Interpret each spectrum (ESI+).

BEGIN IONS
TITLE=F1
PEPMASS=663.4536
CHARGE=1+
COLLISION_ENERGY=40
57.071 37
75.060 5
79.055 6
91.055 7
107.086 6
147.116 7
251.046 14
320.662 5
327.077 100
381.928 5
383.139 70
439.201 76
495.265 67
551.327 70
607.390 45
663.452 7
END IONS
Low-mass fragments fit 107.086 C8H11+, 91.055 C7H7+, 79.055 C6H7+, 57.071 C4H9+. No confident formula. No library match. Observed at 686 s.

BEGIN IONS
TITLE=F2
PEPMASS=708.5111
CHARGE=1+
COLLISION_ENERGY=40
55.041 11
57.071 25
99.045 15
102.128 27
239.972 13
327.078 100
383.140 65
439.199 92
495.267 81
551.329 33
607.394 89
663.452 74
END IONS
Low-mass fragments fit 102.128 C6H16N+, 99.045 C5H7O2+, 57.071 C4H9+. No confident formula. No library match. Observed at 677 s.

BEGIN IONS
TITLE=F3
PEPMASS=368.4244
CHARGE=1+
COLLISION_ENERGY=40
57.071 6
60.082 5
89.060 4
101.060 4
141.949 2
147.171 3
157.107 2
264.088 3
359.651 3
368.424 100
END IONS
Best ion formula, uncertain: C25H54N+. Observed at 678 s.

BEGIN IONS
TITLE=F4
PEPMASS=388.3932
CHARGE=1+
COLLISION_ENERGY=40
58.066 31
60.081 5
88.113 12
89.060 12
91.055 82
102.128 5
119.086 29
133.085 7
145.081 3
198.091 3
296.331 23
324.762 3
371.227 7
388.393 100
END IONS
Likely N-Benzyldimethylstearyl ammonium, CCCCCCCCCCCCCCCCCC[N+](C)(C)Cc1ccccc1 or a close isomer (C27H50N, [M]+). (p = 0.80) The spectrum may be mixed. Observed at 686 s.
Peaks: 58.066 = C3H8N+ | 60.081 = C3H10N+ | 88.113 = C5H14N+ | 91.055 = C7H7+ | 102.128 = C6H16N+ | 119.086 = C9H11+ | 296.331 = C20H42N+ (loss of C7H8) | 388.393 = C27H50N+ precursor
Candidates for C27H50N [M]+, with the chance of each: N-Benzyldimethylstearyl ammonium, CCCCCCCCCCCCCCCCCC[N+](C)(C)Cc1ccccc1, p=0.80 | hexadecyl-dimethyl-(1-phenylpropan-2-yl)azanium, CCCCCCCCCCCCCCCC[N+](C)(C)C(C)Cc1ccccc1, p=0.12 | other, p=0.08

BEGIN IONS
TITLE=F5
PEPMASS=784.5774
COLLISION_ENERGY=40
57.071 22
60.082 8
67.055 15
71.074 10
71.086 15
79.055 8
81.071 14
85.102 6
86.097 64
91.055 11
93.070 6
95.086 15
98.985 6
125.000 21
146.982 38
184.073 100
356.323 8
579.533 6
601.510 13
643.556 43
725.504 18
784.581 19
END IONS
Composition C42H84NNaO8P+; not identified further. A better scan would help confirm this. (p = 0.91). Observed at 680 s.
Peaks: 57.071 = C4H9+ | 60.082 = C3H10N+ | 67.055 = C5H7+ | 71.086 = C5H11+ | 79.055 = C6H7+ | 81.071 = C6H9+ | 85.102 = C6H13+ | 86.097 = C5H12N+ | 91.055 = C7H7+ | 93.070 = C7H9+ | 95.086 = C7H11+ | 146.982 = C2H5NaO4P+ | 579.533 = C35H72NaO4+ | 784.581 = C42H84NNaO8P+ precursor

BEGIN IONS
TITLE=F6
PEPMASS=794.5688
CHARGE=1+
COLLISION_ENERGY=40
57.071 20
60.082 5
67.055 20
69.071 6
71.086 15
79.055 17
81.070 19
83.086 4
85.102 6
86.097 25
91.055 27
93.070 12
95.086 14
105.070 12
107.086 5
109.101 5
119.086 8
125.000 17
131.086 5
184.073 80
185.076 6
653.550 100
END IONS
Composition C45H81NO8P+; not identified further. (p = 1.00). Observed at 677 s.
Peaks: 57.071 = C4H9+ | 60.082 = C3H10N+ | 67.055 = C5H7+ | 69.071 = C5H9+ | 71.086 = C5H11+ | 79.055 = C6H7+ | 81.070 = C6H9+ | 83.086 = C6H11+ | 85.102 = C6H13+ | 86.097 = C5H12N+ | 91.055 = C7H7+ | 93.070 = C7H9+ | 95.086 = C7H11+ | 105.070 = C8H9+ | 107.086 = C8H11+ | 109.101 = C8H13+ | 119.086 = C9H11+ | 125.000 = C2H6O4P+ | 131.086 = C10H11+ | 184.073 = C5H15NO4P+

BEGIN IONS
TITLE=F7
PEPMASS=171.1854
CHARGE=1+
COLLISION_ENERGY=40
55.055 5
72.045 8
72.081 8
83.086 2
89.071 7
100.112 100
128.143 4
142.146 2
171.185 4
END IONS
Ion C10H23N2+, likely [M+H]+ of C10H22N2; structure open. (p = 0.89). Observed at 682 s.
Peaks: 55.055 = C4H7+ | 72.081 = C4H10N+ (loss of C6H13N) | 100.112 = C6H14N+ (loss of C4H9N) | 128.143 = C8H18N+ (loss of C2H5N) | 171.185 = C10H23N2+ precursor

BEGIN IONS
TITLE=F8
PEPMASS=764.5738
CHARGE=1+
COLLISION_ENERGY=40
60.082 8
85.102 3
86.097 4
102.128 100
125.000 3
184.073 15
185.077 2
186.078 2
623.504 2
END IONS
Low-mass fragments fit 102.128 C6H16N+, 60.082 C3H10N+. No confident formula. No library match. Observed at 668 s.

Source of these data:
Source: Mus musculus
MS platform: Thermo Q Exactive Plus Orbitrap
Sample: method: positive ion mode, reversed phase C18; treatment: transverse aortic constriction; material: heart; time: 3 days post-surgery; genotype: Fgf21 floxed control (wild type); timepoint: 3 Days
Data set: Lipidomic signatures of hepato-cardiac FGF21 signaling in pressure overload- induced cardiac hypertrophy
